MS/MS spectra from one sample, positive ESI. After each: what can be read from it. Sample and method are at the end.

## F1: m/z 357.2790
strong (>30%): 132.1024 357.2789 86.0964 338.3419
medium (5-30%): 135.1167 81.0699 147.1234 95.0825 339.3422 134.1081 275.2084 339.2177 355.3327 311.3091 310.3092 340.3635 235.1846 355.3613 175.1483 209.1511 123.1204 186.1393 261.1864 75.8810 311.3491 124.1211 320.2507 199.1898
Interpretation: By mass alone: 147.1234 C5H15N4O+, 135.1167 C10H15+, 86.0964 C5H12N+, 81.0699 C6H9+. Commonly read as 86.0964 (leucine or isoleucine immonium), though other structures fit. Formula: undetermined. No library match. Retention 7.2 min.

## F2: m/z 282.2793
strong (>30%): 282.2794 [precursor]
medium (5-30%): 265.2534 247.2422 [C18H31+ (loss of H2O + NH3)] 97.1007 [C7H13+] 83.0853 [C6H11+]
weak (<5%): 114.0911 [C6H12NO+] 111.1159 [C8H15+] 128.1067 [C7H14NO+] 135.1171 [C10H15+] 100.0756 [C5H10NO+] 266.2566 95.0852 [C7H11+] 142.1218 [C8H16NO+] 149.1329 [C11H17+] 81.0698 [C6H9+] 109.1003 [C8H13+] 163.1487 121.1000 [C9H13+] 156.1388 [C9H18NO+] 248.2469 125.0962 [C8H13O+] 111.0808 [C7H11O+] 97.0642 [C6H9O+] 170.1537 [C10H20NO+] 184.1688 [C11H22NO+ (loss of C7H14)] 139.1120 [C9H15O+] 125.1324 [C9H17+] 212.1994
Interpretation: Composition C18H36NO+; not identified further. Class: Fatty Acyls. (p = 1.00). Retention 7.3 min.

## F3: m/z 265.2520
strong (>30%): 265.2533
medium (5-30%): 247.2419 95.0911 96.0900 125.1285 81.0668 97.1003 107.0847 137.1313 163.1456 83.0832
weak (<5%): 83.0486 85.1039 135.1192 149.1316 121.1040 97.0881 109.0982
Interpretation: Composition C18H33O+; not identified further. Retention 7.3 min.

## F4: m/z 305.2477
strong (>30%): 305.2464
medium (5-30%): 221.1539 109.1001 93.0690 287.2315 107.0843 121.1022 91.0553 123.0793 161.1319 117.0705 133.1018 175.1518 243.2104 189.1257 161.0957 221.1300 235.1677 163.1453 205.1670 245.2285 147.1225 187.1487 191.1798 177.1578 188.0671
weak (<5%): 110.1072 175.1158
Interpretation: A weak lead: FA 20:4, C20H32O2, [M+H]+. Retention 7.3 min.

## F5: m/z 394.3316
strong (>30%): 132.1015 [C6H14NO2+] 86.0962 [C5H12N+]
medium (5-30%): 394.3318 [precursor] 348.3274 375.3062 133.1041
weak (<5%): 263.2378 245.2286 79.0551 195.1200
Interpretation: Likely formula C24H43NO3 ([M+H]+, ion C24H44NO3+). Class: Carboxylic acids and derivatives. This scan alone may not settle the call. (p = 0.77). Retention 7.3 min.

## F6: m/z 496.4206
strong (>30%): 479.3949 [C26H55O7+ (loss of NH3)] 496.4208 [precursor] 283.1747 [C12H27O7+] 480.3983
medium (5-30%): 133.0851 89.0600 494.3566 329.3038 177.1108 322.3513 481.4124 494.5668 481.3918 178.1158
weak (<5%): 259.2409 [C19H31+] 347.3112 127.1470 391.3394 239.1491 265.1621 87.0455 285.2829 102.0686 134.0939 374.2703 221.1365 340.3507 85.0994
Interpretation: Likely formula C26H54O7 ([M+NH4]+, ion C26H58NO7+). This scan alone may not settle the call. (p = 0.70). Retention 7.3 min.
Possible structures for C26H54O7 [M+NH4]+ (probability): 3,6,9,12,15,18-Hexaoxadotriacontan-1-ol, CCCCCCCCCCCCCCOCCOCCOCCOCCOCCOCCO: 0.29; not listed: 0.71

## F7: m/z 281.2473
strong (>30%): 263.2373 [C18H31O+ (loss of H2O)] 97.1007 [C7H13+] 245.2270 111.1170 [C8H15+] 83.0863 [C6H11+] 81.0693 [C6H9+] 95.0858 [C7H11+]
medium (5-30%): 109.0998 125.1326 [C9H17+] 265.2540 107.0826 247.2408 161.1351 149.1331 [C11H17+] 281.2479 [precursor] 147.1172 [C11H15+] 163.1486 [C12H19+] 123.1157 [C9H15+] 246.2308 139.1482 [C10H19+] 97.0640 [C6H9O+] 135.1152 207.1759 119.0849 [C9H11+] 137.1310 179.1423 [C12H19O+] 175.1482 121.1000 [C9H13+]
Interpretation: Likely formula C18H32O2 ([M+H]+, ion C18H33O2+). (p = 0.83). Retention 7.4 min.

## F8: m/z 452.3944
strong (>30%): 435.3683 [C24H51O6+ (loss of NH3)]
medium (5-30%): 89.0589 239.1487 [C10H23O6+] 133.0861 436.3730 452.3968 [precursor]
weak (<5%): 177.1121 285.2755 85.1012 437.3766 333.2797 450.3366 98.9832 197.2290 450.2920 241.2536 391.3434
Interpretation: Tentatively CCCCCCCCCCCCCCOCCOCCOCCOCCOCCO or a related isomer (C24H50O6, [M+NH4]+). Class: Organooxygen compounds. (p = 0.64). Retention 7.4 min.
Possible structures for C24H50O6 [M+NH4]+ (probability): CCCCCCCCCCCCCCOCCOCCOCCOCCOCCO: 0.64; not listed: 0.36

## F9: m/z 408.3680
strong (>30%): 391.3412 [C22H47O5+ (loss of NH3)]
medium (5-30%): 195.1223 [C8H19O5+] 89.0599 392.3460 133.0857 177.1146
weak (<5%): 393.3459 151.0970 [C6H15O4+] 196.1286 285.2802 107.0694 85.1013 347.3167 197.2295 195.0994 99.1177
Interpretation: Tentatively 2-[2-[2-(2-tetradecoxyethoxy)ethoxy]ethoxy]ethanol, CCCCCCCCCCCCCCOCCOCCOCCOCCO or a related isomer (C22H46O5, [M+NH4]+). (p = 0.62). Retention 7.4 min.
Possible structures for C22H46O5 [M+NH4]+ (probability): 2-[2-[2-(2-tetradecoxyethoxy)ethoxy]ethoxy]ethanol, CCCCCCCCCCCCCCOCCOCCOCCOCCO: 0.62; not listed: 0.38

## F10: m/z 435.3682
strong (>30%): 89.0598 435.3680 [precursor] 133.0860 239.1477 [C10H23O6+]
medium (5-30%): 177.1127 98.9839 377.2668 152.0723 195.1247 317.2502 85.1017 [C6H13+] 197.2285 175.0872 151.0934 285.2752 240.1573 221.1370 433.2936 81.0692 [C6H9+] 97.1005 [C7H13+] 433.3668 157.0770 390.3362 90.0636 292.2716 347.3120 391.3480
weak (<5%): 111.1172 [C8H15+]
Interpretation: Likely formula C24H50O6 ([M+H]+, ion C24H51O6+). This scan alone may not settle the call. (p = 0.92). Retention 7.4 min.
Possible structures for C24H50O6 [M+H]+ (probability): CCCCCCCCCCCCCCOCCOCCOCCOCCOCCO: 0.42; not listed: 0.58

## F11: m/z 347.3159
strong (>30%): 89.0591 151.0955 [C6H15O4+] 133.0854
medium (5-30%): 85.1006 [C6H13+] 347.3155 [precursor] 155.1810 107.0673 141.1693 152.0977 179.1505 187.1118
weak (<5%): 190.1599 97.1005 [C7H13+] 221.1618 345.2413 131.0934 329.2354 167.1460 90.0608 125.1298 332.2676 118.0937 127.1507 285.2725 113.1326 123.0563 183.2123 119.0852
Interpretation: Tentatively 2-[2-(2-tetradecoxyethoxy)ethoxy]ethanol, CCCCCCCCCCCCCCOCCOCCOCCO or a related isomer (C20H42O4, [M+H]+). (p = 0.70). Retention 7.4 min.
Possible structures for C20H42O4 [M+H]+ (probability): 2-[2-(2-tetradecoxyethoxy)ethoxy]ethanol, CCCCCCCCCCCCCCOCCOCCOCCO: 0.70; not listed: 0.30

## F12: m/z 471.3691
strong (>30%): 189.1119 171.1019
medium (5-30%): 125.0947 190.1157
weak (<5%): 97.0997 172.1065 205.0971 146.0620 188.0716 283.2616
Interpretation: By mass alone: 171.1019 C9H15O3+. Tentative formulas, best first: C27H51O6+ (40% of fragment height). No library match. Retention 7.4 min.

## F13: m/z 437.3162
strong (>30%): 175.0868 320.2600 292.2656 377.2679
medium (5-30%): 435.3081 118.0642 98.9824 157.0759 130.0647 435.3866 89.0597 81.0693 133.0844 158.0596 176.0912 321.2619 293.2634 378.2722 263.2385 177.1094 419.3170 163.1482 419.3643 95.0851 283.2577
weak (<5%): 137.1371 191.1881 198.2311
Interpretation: Ion formula probably C28H41N2O2+. This scan alone may not settle the call. Retention 7.4 min.

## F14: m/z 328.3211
strong (>30%): 328.3212 [precursor]
medium (5-30%): 311.2939 [C20H39O2+ (loss of NH3)] 310.3116
weak (<5%): 312.2970 267.2680 [C18H35O+ (loss of C2H7NO)] 326.2789 85.0998 109.1008 [C8H13+] 95.0858 [C7H11+] 97.0995 81.0628 268.2693 83.0853 [C6H11+] 166.0902 280.3047 83.0113 104.0268 309.9237
Interpretation: Composition C20H42NO2+; not identified further. This scan alone may not settle the call. (p = 0.98). Retention 7.5 min.

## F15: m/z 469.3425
strong (>30%): 188.0704 [C11H10NO2+] 467.3080 205.0973 [C11H13N2O2+] 159.0916 [C10H11N2+]
medium (5-30%): 467.8140 469.3488 146.0591 [C9H8NO+] 189.1119 133.0844 89.0588 171.1023 206.1001 132.0798 [C9H10N+] 423.3397 177.1123 144.0808 [C10H10N+]
weak (<5%): 189.0678 466.5305 351.2135 124.0805 170.0570 95.0869 190.1186 451.3369 467.3916 130.0651 187.0885 160.0942
Interpretation: A weak lead: FA 18:1 amide of tryptophan, C29H44N2O3, [M+H]+. (p = 0.57). Retention 7.5 min.

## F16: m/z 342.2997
strong (>30%): 76.0395 [C2H6NO2+] 267.2679 [C18H35O+ (loss of C2H5NO2)]
medium (5-30%): 342.2972 [precursor] 81.0692 [C6H9+] 95.0855 [C7H11+] 268.2737 109.0986 159.0105 307.2466 340.2993 165.1265 [C11H17O+]
weak (<5%): 78.0409 107.0873 217.1438 136.1214 212.1319 287.1689 325.2189 159.0819 125.1313 249.2639 124.1205 77.0429 104.0828 296.2999 325.2581 184.1299 304.2299
Interpretation: Tentatively N-octadecanoyl-glycine, CCCCCCCCCCCCCCCCCC(=O)NCC(=O)O or a related isomer (C20H39NO3, [M+H]+). This scan alone may not settle the call. (p = 0.54). Retention 7.5 min.
Possible structures for C20H39NO3 [M+H]+ (probability): N-octadecanoyl-glycine, CCCCCCCCCCCCCCCCCC(=O)NCC(=O)O: 0.27; not listed: 0.73

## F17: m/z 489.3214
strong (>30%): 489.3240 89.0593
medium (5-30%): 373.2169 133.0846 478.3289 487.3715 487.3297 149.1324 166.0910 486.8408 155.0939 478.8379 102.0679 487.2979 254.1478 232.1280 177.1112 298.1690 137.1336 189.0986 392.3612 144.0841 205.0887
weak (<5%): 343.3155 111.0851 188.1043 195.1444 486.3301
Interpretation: By mass alone: 149.1324 C11H17+, 89.0593 C4H9O2+. Commonly read as 89.0593 (polyethylene glycol unit), though other structures fit. Formula: undetermined. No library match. Retention 7.5 min.

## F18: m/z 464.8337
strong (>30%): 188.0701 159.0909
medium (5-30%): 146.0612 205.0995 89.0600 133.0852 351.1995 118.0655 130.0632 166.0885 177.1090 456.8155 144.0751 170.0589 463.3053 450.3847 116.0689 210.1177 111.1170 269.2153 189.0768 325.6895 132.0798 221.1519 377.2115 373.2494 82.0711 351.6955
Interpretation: By mass alone: 159.0909 C10H11N2+, 118.0655 C8H8N+, 111.1170 C8H15+, 89.0600 C4H9O2+. Commonly read as 159.0909 (tryptophan immonium), 89.0600 (polyethylene glycol unit), though other structures fit. Formula: undetermined. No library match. Retention 7.5 min.

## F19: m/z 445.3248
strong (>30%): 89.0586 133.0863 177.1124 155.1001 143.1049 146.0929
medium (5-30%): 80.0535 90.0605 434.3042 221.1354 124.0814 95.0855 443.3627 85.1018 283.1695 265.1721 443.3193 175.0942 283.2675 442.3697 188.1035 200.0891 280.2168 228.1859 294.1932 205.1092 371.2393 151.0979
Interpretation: By mass alone: 133.0863 C6H13O3+, 95.0855 C7H11+. Commonly read as 133.0863 (polyethylene glycol unit), though other structures fit. Formula: undetermined. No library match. Retention 7.5 min.

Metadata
Source: Homo sapiens
Mass spectrometer: maXis impact HD
This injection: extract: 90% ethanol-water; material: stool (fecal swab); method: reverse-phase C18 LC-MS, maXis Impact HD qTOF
Title: American Gut Phase 1 - Metabolomics
